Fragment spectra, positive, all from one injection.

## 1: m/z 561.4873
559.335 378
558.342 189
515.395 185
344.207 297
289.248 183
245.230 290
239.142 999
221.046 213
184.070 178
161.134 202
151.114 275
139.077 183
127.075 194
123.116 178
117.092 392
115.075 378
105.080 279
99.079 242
Ion formula probably C36H65O4+. Some main peaks are unassigned, so the spectrum may be mixed. RT = 7.5 min

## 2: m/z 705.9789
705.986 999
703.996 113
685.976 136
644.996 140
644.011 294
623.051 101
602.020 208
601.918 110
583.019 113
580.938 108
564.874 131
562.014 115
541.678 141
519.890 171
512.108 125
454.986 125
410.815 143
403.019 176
Mass differences fit HF to 685.976. RT = 2.7 min

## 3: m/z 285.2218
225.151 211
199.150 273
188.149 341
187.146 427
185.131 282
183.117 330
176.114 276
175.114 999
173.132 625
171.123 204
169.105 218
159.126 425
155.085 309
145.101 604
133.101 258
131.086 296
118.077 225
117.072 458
Composition C20H29O+; not identified further. Some main peaks are unassigned, so the spectrum may be mixed. RT = 7.0 min

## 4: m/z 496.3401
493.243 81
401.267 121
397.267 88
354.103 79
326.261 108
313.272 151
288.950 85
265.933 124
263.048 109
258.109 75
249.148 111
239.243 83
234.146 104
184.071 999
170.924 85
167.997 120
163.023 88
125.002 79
Composition C24H51NO7P+; not identified further. RT = 6.0 min

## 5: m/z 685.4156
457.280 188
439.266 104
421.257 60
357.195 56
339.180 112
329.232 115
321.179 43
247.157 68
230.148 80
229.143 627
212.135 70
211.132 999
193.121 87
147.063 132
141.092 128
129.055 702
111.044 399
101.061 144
Ion formula probably C36H61O12+. Estimated probability 0.77. RT = 7.3 min.
Candidates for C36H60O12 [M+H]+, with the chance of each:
  O=C1CCCCC(=O)OCCCCCCOC(=O)CCCCC(=O)OCCCCCCOC(=O)CCCCC(=O)OCCCCCCO1 (in silico), p=13%
  not listed, p=87%
Annotated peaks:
  m/z 101.061 C5H9O2+
  m/z 111.044 C6H7O2+
  m/z 129.055 C6H9O3+
  m/z 141.092 C8H13O2+
  m/z 211.132 C12H19O3+
  m/z 229.143 C12H21O4+
  m/z 329.232 C18H33O5+
  m/z 339.180 C18H27O6+
  m/z 421.257 C24H37O6+
  m/z 457.280 C24H41O8+

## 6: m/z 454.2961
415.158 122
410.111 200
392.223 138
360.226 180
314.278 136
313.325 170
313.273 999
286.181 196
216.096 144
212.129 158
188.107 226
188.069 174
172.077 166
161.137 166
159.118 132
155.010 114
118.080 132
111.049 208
Tentatively the lipid LPE 16:0 (C21H44NO7P, [M+H]+). This scan alone may not settle the call. Estimated probability 0.51. RT = 6.0 min.
Annotated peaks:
  m/z 155.010 C3H8O5P+
  m/z 172.077 C11H10NO+
  m/z 188.107 C12H14NO+
  m/z 212.129 C11H18NO3+
  m/z 313.273 C19H37O3+
  m/z 392.223 C18H35NO6P+ (loss of C3H10O)

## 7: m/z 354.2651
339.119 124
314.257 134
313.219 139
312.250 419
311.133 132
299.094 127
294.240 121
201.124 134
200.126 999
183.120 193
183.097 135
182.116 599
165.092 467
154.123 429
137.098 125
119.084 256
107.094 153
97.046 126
C20H36NO4+; most likely C20H35NO4 as [M+H]+. No structure assigned. Some main peaks are unassigned, so the spectrum may be mixed. RT = 6.1 min

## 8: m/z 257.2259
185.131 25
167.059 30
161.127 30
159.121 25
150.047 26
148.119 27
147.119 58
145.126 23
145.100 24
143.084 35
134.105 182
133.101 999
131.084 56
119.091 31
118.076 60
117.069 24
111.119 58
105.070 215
Ion formula probably C19H29+. Possibly formed in the source. Estimated probability 0.79. RT = 6.9 min.
Annotated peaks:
  m/z 105.070 C8H9+
  m/z 133.101 C10H13+

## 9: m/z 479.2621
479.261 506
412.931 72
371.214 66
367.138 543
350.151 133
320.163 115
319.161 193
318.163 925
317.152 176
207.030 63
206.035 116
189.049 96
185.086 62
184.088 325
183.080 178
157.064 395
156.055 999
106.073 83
Ion formula probably C25H44NaO3S2+. Estimated probability 0.65. RT = 6.8 min.
Annotated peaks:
  m/z 157.064 C11H9O+
  m/z 183.080 C13H11O+
  m/z 207.030 C11H11S2+
  m/z 318.163 C17H27NaO2S+•
  m/z 367.138 C17H28NaO3S2+
  m/z 479.261 C25H44NaO3S2+ precursor

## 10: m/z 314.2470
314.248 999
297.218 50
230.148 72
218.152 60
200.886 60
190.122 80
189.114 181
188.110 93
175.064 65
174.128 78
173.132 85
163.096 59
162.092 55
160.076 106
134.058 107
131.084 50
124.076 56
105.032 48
Ion formula probably C21H32NO+. RT = 7.3 min

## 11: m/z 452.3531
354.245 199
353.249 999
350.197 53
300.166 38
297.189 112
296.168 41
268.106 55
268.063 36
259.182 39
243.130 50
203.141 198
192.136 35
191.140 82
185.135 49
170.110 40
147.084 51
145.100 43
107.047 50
Ion formula probably C30H46NO2+. This scan alone may not settle the call. Estimated probability 0.77. RT = 5.8 min.
Annotated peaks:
  m/z 353.249 C24H33O2+ (loss of C6H13N)
  m/z 354.245 C23H32NO2+ (loss of C7H14)

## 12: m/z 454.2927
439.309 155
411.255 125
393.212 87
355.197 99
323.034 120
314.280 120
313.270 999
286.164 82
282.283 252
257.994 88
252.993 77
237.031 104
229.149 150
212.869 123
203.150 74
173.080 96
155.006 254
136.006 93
Composition C21H45NO7P+; not identified further. RT = 6.0 min

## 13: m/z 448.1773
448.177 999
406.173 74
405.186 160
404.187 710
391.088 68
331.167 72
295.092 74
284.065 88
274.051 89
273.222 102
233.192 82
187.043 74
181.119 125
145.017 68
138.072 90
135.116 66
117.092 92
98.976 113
Mass differences fit CO2 to 404.187. Small ions: 117.092 C6H13O2+. RT = 6.6 min

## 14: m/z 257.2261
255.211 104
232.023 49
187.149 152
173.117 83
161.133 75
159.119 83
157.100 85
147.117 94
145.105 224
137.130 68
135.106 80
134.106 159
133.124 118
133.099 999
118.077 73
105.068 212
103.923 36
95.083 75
Ion formula probably C19H29+. Possibly formed in the source. Some main peaks are unassigned, so the spectrum may be mixed. RT = 7.0 min

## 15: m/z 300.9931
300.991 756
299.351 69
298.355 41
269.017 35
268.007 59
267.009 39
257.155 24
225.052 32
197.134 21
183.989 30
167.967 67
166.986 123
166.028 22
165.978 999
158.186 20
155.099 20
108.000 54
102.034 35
C14H9N2S3+; most likely C14H8N2S3 as [M+H]+. No structure assigned. This scan alone may not settle the call. Estimated probability 0.84. RT = 6.4 min.
Annotated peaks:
  m/z 165.978 C7H4NS2+
  m/z 166.986 C7H5NS2+•
  m/z 300.991 C14H9N2S3+ precursor

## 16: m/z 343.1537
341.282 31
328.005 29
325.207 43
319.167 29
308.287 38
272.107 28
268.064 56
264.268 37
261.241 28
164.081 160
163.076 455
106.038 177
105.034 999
Tentatively Di(propylene glycol) dibenzoate, CC(COCC(C)OC(=O)c1ccccc1)OC(=O)c1ccccc1 (C20H22O5, [M+H]+). Class: Benzene and substituted derivatives. This scan alone may not settle the call. Estimated probability 0.57. RT = 6.3 min.
Candidates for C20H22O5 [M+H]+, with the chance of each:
  Di(propylene glycol) dibenzoate, CC(COCC(C)OC(=O)c1ccccc1)OC(=O)c1ccccc1, p=57%
  2-(2-benzoyloxypropoxy)propyl benzoate, CC(COC(=O)c1ccccc1)OCC(C)OC(=O)c1ccccc1, p=13%
  3-(3-benzoyloxypropoxy)propyl benzoate, O=C(OCCCOCCCOC(=O)c1ccccc1)c1ccccc1, p=10%
  2-(1-benzoyloxypropan-2-yloxy)propyl benzoate, CC(COC(=O)c1ccccc1)OC(C)COC(=O)c1ccccc1, p=5%
  not listed, p=15%
Annotated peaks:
  m/z 105.034 C7H5O+
  m/z 163.076 C10H11O2+

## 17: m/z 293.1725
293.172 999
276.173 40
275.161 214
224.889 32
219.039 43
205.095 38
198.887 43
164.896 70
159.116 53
Ion formula probably C15H26NaO4+. RT = 2.8 min

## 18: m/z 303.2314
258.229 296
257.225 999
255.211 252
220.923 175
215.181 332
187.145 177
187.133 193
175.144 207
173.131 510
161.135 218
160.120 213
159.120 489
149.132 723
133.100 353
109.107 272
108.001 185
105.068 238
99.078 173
Composition C20H31O2+; not identified further. Some main peaks are unassigned, so the spectrum may be mixed. RT = 6.9 min

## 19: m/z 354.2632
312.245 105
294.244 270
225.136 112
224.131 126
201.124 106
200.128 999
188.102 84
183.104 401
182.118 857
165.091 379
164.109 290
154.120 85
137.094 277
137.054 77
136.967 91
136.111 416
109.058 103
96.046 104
C20H36NO4+; most likely C20H35NO4 as [M+H]+. No structure assigned. Estimated probability 0.80. RT = 6.2 min.
Annotated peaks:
  m/z 96.046 C5H6NO+
  m/z 165.091 C10H13O2+
  m/z 182.118 C10H16NO2+
  m/z 183.104 C13H13N+•
  m/z 200.128 C10H18NO3+
  m/z 225.136 C12H19NO3+•
  m/z 294.244 C18H32NO2+ (loss of C2H4O2)

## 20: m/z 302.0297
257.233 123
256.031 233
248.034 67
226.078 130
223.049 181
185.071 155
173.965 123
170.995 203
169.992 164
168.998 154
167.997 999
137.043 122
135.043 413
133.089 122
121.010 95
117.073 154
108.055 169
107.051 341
Ion formula probably C15H12NO2S2+. Some main peaks are unassigned, so the spectrum may be mixed. RT = 5.3 min

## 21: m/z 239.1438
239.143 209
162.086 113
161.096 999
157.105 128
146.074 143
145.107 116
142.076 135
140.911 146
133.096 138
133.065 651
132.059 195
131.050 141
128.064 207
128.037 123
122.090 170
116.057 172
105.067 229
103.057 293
Ion formula probably C17H19O+. This scan alone may not settle the call. Some main peaks are unassigned, so the spectrum may be mixed. RT = 6.8 min

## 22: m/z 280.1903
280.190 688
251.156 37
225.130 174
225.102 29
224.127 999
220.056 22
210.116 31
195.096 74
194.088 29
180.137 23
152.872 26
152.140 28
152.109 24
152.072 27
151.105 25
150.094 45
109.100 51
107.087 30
C16H26NO3+; most likely C16H25NO3 as [M+H]+. No structure assigned. This scan alone may not settle the call. Estimated probability 0.83. RT = 6.0 min.
Annotated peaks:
  m/z 109.100 C8H13+
  m/z 224.127 C12H18NO3+ (loss of C4H8)
  m/z 280.190 C16H26NO3+ precursor

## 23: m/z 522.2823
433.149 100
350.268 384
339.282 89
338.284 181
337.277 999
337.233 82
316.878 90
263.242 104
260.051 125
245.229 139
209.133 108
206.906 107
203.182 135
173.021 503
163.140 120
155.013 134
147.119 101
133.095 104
Composition C24H45NO9P+; not identified further. RT = 5.7 min

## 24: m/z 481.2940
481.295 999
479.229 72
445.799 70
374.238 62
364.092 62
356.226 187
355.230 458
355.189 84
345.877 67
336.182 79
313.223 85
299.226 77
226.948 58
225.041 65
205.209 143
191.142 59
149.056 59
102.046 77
Ion formula probably C28H42NaO5+. This scan alone may not settle the call. RT = 7.4 min

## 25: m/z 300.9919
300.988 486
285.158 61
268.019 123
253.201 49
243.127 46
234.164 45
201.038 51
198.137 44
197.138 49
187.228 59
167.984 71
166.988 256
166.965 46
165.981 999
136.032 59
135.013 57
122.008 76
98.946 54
Ion formula probably C14H9N2S3+. This scan alone may not settle the call. Some main peaks are unassigned, so the spectrum may be mixed. RT = 6.4 min

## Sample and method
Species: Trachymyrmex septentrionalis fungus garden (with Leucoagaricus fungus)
Acquired on: maXis
Study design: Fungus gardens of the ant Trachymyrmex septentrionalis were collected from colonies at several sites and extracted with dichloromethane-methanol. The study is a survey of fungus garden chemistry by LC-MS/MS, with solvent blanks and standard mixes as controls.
This injection: latitude and longitude as deposited: 33.08 N, 81.77 W; health: healthy; material: fungus garden; setting: Georgia (colony collection site); extract: dichloromethane-methanol 2:1; method: UPLC C18 reversed phase, maXis Q-TOF, ESI positive
Project: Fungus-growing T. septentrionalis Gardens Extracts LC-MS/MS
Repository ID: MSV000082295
